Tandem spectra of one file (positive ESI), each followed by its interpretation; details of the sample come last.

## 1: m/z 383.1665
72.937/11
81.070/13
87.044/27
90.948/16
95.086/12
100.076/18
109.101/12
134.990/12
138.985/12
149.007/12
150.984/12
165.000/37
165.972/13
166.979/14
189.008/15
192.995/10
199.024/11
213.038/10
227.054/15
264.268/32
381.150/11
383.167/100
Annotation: Reads as iron adduct ion (FeC14H35N2O4S+). Confidence 0.77. It comes off at 5.7 min.

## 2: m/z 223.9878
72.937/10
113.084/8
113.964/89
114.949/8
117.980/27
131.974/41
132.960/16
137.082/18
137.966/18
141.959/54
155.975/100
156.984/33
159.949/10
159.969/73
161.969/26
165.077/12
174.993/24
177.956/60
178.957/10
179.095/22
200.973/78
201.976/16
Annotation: Likely inorganic or metal-containing ion. Confidence 0.80. It comes off at 5.7 min.

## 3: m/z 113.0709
54.034/14 C3H4N+ (loss of C2H5NO)
56.050/4 C3H6N+ (loss of C2H3NO)
58.066/5 C3H8N+ (loss of C2HNO)
60.045/6 C2H6NO+ (loss of C3H3N)
68.050/4 C4H6N+ (loss of CH3NO)
70.053/6
70.065/25 C4H8N+ (loss of HNCO)
71.061/18 C3H7N2+ (loss of C2H2O)
72.081/8
72.937/17
83.060/100 C4H7N2+ (loss of CH2O)
84.064/6
85.076/6 C4H9N2+ (loss of CO)
89.002/15
90.001/8
90.948/8
95.060/10 C5H7N2+ (loss of H2O)
96.081/12
97.076/6
98.007/12
99.006/7
113.071/11 C5H9N2O+ precursor
Annotation: C5H9N2O+; most likely C5H8N2O as [M+H]+. No structure assigned. Confidence 0.77. It comes off at 5.7 min.

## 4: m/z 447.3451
57.071/8 C4H9+
69.071/11 C5H9+
81.070/16 C6H9+
95.086/15 C7H11+
107.087/9 C8H11+
109.101/18 C8H13+
113.001/12
136.077/8
149.096/39 C10H13O+
150.101/8
151.076/35 C9H11O2+
165.091/100 C10H13O2+
166.095/40
169.026/23
171.082/8
191.107/14 C12H15O2+
205.125/9
218.157/20
337.278/9
412.342/9
430.343/31 C28H46O3+•
447.351/18 C28H47O4+ precursor
Annotation: Tentative composition C28H47O4+. This scan alone may not settle the call. Confidence 0.72. It comes off at 5.7 min.

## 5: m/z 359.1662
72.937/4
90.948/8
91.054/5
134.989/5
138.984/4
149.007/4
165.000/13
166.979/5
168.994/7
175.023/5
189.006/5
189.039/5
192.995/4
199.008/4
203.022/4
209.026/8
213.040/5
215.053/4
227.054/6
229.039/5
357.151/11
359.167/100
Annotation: Reads as iron adduct ion (FeC17H34NOCl+). Confidence 0.74. It comes off at 5.7 min.

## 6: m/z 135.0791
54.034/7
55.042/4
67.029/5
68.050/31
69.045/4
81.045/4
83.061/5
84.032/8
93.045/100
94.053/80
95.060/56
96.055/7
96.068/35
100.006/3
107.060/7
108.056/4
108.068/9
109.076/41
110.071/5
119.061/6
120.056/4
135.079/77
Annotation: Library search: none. No formula scored well. Small ions: 95.060 C5H7N2+, 93.045 C5H5N2+, 68.050 C4H6N+. It comes off at 5.7 min.

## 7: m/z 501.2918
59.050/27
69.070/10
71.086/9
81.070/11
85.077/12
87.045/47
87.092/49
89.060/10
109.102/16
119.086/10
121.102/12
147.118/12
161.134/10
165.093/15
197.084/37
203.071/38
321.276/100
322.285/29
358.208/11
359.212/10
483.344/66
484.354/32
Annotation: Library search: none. No formula scored well. Small ions: 161.134 C12H17+, 121.102 C9H13+, 119.086 C9H11+, 109.102 C8H13+, 89.060 C4H9O2+, 87.092 C4H11N2+, 87.045 C4H7O2+, 85.077 C4H9N2+, 81.070 C6H9+, 71.086 C5H11+, 69.070 C5H9+, 59.050 C3H7O+. It comes off at 5.7 min.

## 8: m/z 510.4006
57.070/34 C4H9+
59.050/12 C3H7O+
71.086/40 C5H11+
73.029/79 C3H5O2+
85.101/23 C6H13+
87.044/24 C4H7O2+
89.060/100 C4H9O2+
104.107/14
133.086/67 C6H13O3+
134.091/6
165.091/9 C10H13O2+
166.097/5
177.112/20 C8H17O4+
184.076/5
195.126/5
205.110/5
283.174/42 C12H27O7+
284.178/7
339.295/6
447.354/5
465.387/7
510.405/8 C26H56NO8+ precursor
Annotation: Tentative composition C26H56NO8+. Confidence 0.58. It comes off at 5.7 min.

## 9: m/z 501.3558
59.050/28 C3H7O+
70.066/7
81.071/15 C6H9+
83.086/8 C6H11+
87.045/41 C4H7O2+
87.092/55
95.086/15 C7H11+
112.088/11
117.092/10 C6H13O2+
120.083/10
123.118/12 C9H15+
155.088/9
165.092/16 C10H13O2+
203.069/18
219.066/10
265.317/11
321.277/100
322.284/16
376.712/8
423.190/9
444.368/13
483.348/59 C29H48NaO4+ (loss of H2O)
Annotation: C29H50NaO5+; most likely C29H50O5 as [M+Na]+. No structure assigned. This scan alone may not settle the call. Confidence 0.89. It comes off at 5.7 min.
Structure candidates for C29H50O5 [M+Na]+, most likely first: 0.08 CC1=C(C)C2(OO)OC(C)(CCCC(C)CCCC(C)CCCC(C)C)CCC23OC3(C)C1=O; 0.06 CC1=C2CCC(C)(CCCC(C)CCCC(C)CCCC(C)C)OC2(OO)C2(C)OC2(C)C1=O; 0.04 CC1=C(CCC(C)(O)CCCC(C)CCCC(C)CCCC(C)C)C(=O)C(CO)=C(CO)C1=O; 0.04 CC1=C(C)C(=O)C2(CCC(C)(CCCC(C)CCCC(C)CCCC(C)CO)O2)C(C)(O)C1=O (in silico); 0.78 not listed

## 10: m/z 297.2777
55.055/32 C4H7+
57.070/73 C4H9+
67.054/36 C5H7+
69.070/100 C5H9+
71.086/52 C5H11+
81.070/81 C6H9+
83.086/90 C6H11+
85.101/32 C6H13+
93.070/39 C7H9+
95.085/89 C7H11+
97.065/39 C6H9O+
97.101/86 C7H13+
107.085/54 C8H11+
109.101/49 C8H13+
111.080/30 C7H11O+
111.117/42 C8H15+
121.101/82 C9H13+
135.117/86 C10H15+
149.132/57 C11H17+
163.148/33 C12H19+
247.242/76 C18H31+ (loss of CH6O2)
265.252/52 C18H33O+ (loss of CH4O)
Annotation: A weak lead: FA 18:1 methyl ester, C19H36O2, [M+H]+. Confidence 0.65. It comes off at 5.7 min.

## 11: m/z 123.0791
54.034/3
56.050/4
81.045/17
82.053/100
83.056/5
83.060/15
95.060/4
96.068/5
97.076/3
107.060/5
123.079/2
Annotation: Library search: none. No formula scored well. Small ions: 83.060 C4H7N2+, 81.045 C4H5N2+. It comes off at 5.8 min.

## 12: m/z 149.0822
67.029/100 C3H3N2+ (loss of C4H6N2)
68.033/4
68.050/5 C4H6N+ (loss of C3H3N3)
69.045/2
81.045/3
91.054/3
107.060/5 C6H7N2+ (loss of CH2N2)
108.056/4 C5H6N3+ (loss of C2H3N)
108.068/11 C6H8N2+•
109.076/8 C6H9N2+ (loss of CN2)
110.071/6 C5H8N3+ (loss of C2HN)
110.084/2
111.079/9
122.071/6 C6H8N3+ (loss of HCN)
124.087/2
149.082/13 C7H9N4+ precursor
Annotation: C7H9N4+; most likely C7H8N4 as [M+H]+. No structure assigned. Confidence 0.79. It comes off at 5.8 min.
Structure candidates for C7H8N4 [M+H]+, most likely first: 0.22 (2,6-dimethylpyrimidin-4-yl)cyanamide, Cc1cc(NC#N)nc(C)n1; 0.14 (4,6-Dimethylpyrimidin-2-yl)cyanamide, Cc1cc(C)nc(NC#N)n1; 0.10 5,7-dimethyl-[1,2,4]triazolo[1,5-a]pyrimidine, Cc1cc(C)n2ncnc2n1; 0.54 not listed

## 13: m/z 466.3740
57.070/31 C4H9+
69.071/5 C5H9+
71.086/33 C5H11+
73.029/54 C3H5O2+
85.101/20 C6H13+
86.097/5
87.045/5 C4H7O2+
89.060/100
104.107/10
116.072/9
133.086/60
151.098/6
165.091/13 C10H13O2+
166.095/13
177.112/13
184.073/13 C9H12O4+•
195.126/5
239.149/58 C10H23O6+
240.156/9
421.361/10
429.373/5
447.352/7
Annotation: C24H52NO7+; most likely C24H48O7 as [M+NH4]+. No structure assigned. This scan alone may not settle the call. Confidence 0.83. It comes off at 5.8 min.
Structure candidates for C24H48O7 [M+NH4]+, most likely first: 0.06 CCCCCCCCCCCCCC(=O)OCCOCCOCCOCCOCCO; 0.05 CCCCCCCCCCCCCOCCOCCOCCOCCOCCOC=O (in silico); 0.03 CCCCCCCCCCCCOCCOCCOCCOCCOCCOC(C)=O; 0.86 not listed

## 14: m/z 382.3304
55.055/5 C4H7+
59.050/2
69.070/4
71.086/2
72.081/100 C4H10N+
73.084/5
81.070/6 C6H9+
83.086/3
87.044/20 C4H7O2+
95.086/5 C7H11+
97.101/3
109.101/5 C8H13+
118.086/98 C5H12NO2+
119.090/5
121.101/4
135.117/2
336.326/3
382.332/3 C23H44NO3+ precursor
Annotation: A weak lead: FA 18:1 amide of valine, C23H43NO3, [M+H]+. Confidence 0.60. It comes off at 5.8 min.

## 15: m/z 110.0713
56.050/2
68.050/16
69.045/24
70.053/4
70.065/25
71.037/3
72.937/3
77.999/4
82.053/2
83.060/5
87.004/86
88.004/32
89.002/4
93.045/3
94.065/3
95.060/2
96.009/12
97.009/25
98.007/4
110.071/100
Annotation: The ion is C5H8N3+. This scan alone may not settle the call. It comes off at 5.8 min.

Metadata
Organism: Mus musculus
MS platform: Q-Exactive
Preparation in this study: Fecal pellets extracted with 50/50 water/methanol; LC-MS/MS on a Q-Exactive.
Extract: 50/50 water/methanol
Treatment: room air control
Material: feces
Medium: high-fat diet
Setting: On counter
Time: collection 3
Latitude and longitude as deposited: 32.84 N, 117.26 W
Dose: 8 weeks
Genotype: LDLR knockout
Cage: 4
Dataset: Mouse Fecal Metabolites
Tags: Mouse, Fecal, Feces
